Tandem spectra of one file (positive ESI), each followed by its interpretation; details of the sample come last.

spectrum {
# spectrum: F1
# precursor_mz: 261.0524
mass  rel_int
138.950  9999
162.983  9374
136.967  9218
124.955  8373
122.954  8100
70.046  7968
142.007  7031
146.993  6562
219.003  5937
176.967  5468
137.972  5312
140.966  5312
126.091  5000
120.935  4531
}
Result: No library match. Formula: undetermined. Losses from the precursor: C3H6 to 219.003. Eluted at 4.1 min. Collision energy 15.

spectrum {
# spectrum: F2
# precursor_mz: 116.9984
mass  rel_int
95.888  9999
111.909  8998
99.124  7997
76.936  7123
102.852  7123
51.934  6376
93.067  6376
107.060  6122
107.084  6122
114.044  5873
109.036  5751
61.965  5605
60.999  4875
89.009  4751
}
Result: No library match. Formula: undetermined. Eluted at 4.1 min. Collision energy 15.

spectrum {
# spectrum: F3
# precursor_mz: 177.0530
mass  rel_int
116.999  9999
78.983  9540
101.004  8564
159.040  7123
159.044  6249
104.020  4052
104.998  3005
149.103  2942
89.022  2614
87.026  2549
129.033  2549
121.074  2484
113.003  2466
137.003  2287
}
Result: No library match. Formula: undetermined. Eluted at 4.2 min. Collision energy 15.

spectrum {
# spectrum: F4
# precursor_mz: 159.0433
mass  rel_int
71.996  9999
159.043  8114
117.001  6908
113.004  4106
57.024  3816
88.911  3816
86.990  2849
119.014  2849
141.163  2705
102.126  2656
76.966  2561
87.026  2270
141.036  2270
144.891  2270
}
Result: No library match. Formula: undetermined. Eluted at 4.2 min. Collision energy 15.

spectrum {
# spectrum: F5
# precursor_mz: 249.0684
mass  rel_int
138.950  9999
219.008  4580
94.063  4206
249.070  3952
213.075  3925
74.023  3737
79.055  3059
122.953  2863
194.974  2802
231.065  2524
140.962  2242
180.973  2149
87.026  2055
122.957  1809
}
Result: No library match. Formula: undetermined. Eluted at 4.3 min. Collision energy 15.

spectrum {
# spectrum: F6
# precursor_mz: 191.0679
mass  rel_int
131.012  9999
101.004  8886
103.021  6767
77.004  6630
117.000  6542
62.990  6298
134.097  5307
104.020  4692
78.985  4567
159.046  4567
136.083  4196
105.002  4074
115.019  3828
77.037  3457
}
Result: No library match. Formula: undetermined. Eluted at 4.3 min. Collision energy 15.

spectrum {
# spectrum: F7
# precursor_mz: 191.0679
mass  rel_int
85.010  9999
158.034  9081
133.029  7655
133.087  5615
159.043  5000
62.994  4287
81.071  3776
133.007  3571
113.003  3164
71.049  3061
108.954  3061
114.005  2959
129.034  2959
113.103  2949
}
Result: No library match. Formula: undetermined. Losses from the precursor: CH4O to 159.043. Eluted at 4.3 min. Collision energy 15.

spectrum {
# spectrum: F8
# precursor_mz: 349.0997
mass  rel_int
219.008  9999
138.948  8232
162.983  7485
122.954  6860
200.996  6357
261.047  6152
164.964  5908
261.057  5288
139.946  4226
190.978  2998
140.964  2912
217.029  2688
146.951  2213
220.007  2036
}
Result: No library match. Tentative formulas, best first: C11H27O6P2S+ (score 0.32, explains 90%). Eluted at 4.4 min. Collision energy 15.

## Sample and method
Acquired on: Waters SYNAPT G2-S
